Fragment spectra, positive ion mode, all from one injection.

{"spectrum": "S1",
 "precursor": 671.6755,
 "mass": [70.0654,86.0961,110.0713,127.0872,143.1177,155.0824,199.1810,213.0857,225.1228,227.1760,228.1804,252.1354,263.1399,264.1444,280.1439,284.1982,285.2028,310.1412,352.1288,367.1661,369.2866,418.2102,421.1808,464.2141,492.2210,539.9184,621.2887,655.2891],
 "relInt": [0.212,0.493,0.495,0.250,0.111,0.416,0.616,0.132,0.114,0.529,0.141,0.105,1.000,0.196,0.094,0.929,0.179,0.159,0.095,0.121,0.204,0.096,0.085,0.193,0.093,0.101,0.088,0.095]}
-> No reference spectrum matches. No formula scored well. By mass alone: 86.0961 C5H12N+, 70.0654 C4H8N+. Possible markers: 86.0961 (leucine or isoleucine immonium), 70.0654 (proline immonium). Retention time: 4.5 min.

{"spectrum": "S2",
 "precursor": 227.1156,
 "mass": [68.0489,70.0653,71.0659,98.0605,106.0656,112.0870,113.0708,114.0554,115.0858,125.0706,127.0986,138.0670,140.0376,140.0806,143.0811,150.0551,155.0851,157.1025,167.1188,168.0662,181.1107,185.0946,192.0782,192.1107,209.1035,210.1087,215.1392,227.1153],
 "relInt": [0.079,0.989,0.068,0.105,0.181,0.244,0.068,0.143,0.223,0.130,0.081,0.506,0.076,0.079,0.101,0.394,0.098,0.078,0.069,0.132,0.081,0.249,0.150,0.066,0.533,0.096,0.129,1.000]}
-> Best ion formula, uncertain: C9H15N4O3+. May be an in-source fragment. Estimated probability 0.86. Retention time: 0.5 min.
Peak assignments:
- 68.0489 = C4H6N+
- 70.0653 = C4H8N+
- 98.0605 = C5H8NO+
- 106.0656 = C7H8N+
- 112.0870 = C5H10N3+
- 113.0708 = C5H9N2O+
- 114.0554 = C5H8NO2+
- 115.0858 = C5H11N2O+
- 125.0706 = C6H9N2O+
- 127.0986 = C5H11N4+
- 138.0670 = C6H8N3O+ loss of C3H7NO2
- 143.0811 = C6H11N2O2+ loss of C3H4N2O
- 150.0551 = C8H8NO2+ loss of CH7N3O
- 168.0662 = C8H10NO3+ loss of CH5N3
- 192.0782 = C9H10N3O2+ loss of H2O + NH3
- 209.1035 = C9H13N4O2+ loss of H2O
- 227.1153 = C9H15N4O3+ (precursor)

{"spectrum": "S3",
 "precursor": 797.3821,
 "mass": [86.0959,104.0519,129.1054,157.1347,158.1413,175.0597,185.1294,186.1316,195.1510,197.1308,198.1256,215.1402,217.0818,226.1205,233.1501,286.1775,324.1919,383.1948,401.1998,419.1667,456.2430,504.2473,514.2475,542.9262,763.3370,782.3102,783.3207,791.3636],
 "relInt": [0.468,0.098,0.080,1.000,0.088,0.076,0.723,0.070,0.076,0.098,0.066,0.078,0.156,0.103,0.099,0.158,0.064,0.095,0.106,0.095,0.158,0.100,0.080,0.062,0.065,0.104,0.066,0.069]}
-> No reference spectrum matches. No formula scored well. By mass alone: 157.1347 C8H17N2O+, 86.0959 C5H12N+. Possible markers: 86.0959 (leucine or isoleucine immonium). Retention time: 4.2 min.

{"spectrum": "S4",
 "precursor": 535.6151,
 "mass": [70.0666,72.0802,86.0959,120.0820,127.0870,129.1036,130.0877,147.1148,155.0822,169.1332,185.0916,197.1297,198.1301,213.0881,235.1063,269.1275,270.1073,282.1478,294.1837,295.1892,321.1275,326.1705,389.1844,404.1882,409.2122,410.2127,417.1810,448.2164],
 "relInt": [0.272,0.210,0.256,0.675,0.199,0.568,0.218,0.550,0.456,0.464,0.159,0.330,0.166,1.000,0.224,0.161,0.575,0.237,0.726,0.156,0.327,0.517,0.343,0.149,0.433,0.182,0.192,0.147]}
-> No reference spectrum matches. No formula scored well. By mass alone: 130.0877 C6H12NO2+, 129.1036 C6H13N2O+, 120.0820 C8H10N+, 86.0959 C5H12N+, 72.0802 C4H10N+, 70.0666 C4H8N+. Possible markers: 120.0820 (phenylalanine immonium), 86.0959 (leucine or isoleucine immonium), 70.0666 (proline immonium). Retention time: 4.1 min.

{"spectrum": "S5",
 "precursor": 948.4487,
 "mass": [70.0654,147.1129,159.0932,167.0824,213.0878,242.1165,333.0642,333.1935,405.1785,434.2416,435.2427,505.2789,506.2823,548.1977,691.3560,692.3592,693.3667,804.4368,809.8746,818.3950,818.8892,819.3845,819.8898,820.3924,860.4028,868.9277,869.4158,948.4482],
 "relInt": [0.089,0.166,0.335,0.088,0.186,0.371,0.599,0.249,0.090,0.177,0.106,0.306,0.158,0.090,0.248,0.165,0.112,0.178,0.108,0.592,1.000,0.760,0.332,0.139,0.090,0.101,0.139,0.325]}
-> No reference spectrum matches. No formula scored well. By mass alone: 70.0654 C4H8N+. Retention time: 4.5 min.

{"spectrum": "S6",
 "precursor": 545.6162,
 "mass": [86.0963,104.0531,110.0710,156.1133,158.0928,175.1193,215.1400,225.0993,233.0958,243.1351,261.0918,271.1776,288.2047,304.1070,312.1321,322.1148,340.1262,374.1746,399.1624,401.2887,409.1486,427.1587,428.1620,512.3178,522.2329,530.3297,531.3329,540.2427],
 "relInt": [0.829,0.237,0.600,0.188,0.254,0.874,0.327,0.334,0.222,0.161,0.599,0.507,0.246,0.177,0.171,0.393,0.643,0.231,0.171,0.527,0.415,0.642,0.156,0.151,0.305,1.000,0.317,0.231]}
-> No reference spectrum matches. No formula scored well. By mass alone: 86.0963 C5H12N+. Possible markers: 86.0963 (leucine or isoleucine immonium). Retention time: 4.6 min.

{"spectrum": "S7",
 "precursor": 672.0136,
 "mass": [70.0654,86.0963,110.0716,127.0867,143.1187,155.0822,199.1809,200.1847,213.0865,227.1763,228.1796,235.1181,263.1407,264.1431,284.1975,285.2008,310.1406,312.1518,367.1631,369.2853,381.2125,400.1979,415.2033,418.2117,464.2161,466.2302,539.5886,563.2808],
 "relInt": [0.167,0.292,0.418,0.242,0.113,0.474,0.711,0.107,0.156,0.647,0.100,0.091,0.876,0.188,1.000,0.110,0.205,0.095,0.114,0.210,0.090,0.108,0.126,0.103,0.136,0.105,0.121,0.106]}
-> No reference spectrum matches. No formula scored well. By mass alone: 86.0963 C5H12N+, 70.0654 C4H8N+. Possible markers: 86.0963 (leucine or isoleucine immonium), 70.0654 (proline immonium). Retention time: 4.5 min.

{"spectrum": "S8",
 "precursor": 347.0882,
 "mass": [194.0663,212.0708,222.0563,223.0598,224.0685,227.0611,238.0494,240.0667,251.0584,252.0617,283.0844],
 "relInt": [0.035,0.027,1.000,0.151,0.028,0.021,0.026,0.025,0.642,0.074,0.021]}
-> Tentatively COC(=O)c1c(C)nc(CO)c(C(=O)O)c1-c1ccccc1[N+](=O)[O-] or a related isomer (C16H14N2O7, [M+H]+). Likely class: Benzene and substituted derivatives. Estimated probability 0.52. Retention time: 3.9 min.
Chance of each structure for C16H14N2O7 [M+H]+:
- COC(=O)c1c(C)nc(CO)c(C(=O)O)c1-c1ccccc1[N+](=O)[O-]: 0.35
- COC(=O)c1c(C)nc(CO)c(C(=O)O)c1-c1cccc([N+](=O)[O-])c1 (in silico): 0.04
- not listed: 0.61
Peak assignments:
- 222.0563 = C14H8NO2+

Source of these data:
Sample origin: Homo sapiens
Mass spectrometer: maXis
Material: blood plasma
Method: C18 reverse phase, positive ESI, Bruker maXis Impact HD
Extract: ethanol-water (9:1)
Clinical group: healthy
Project: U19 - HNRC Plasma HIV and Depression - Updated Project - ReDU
Tags: HNRC, Plasma, HIV, Depression
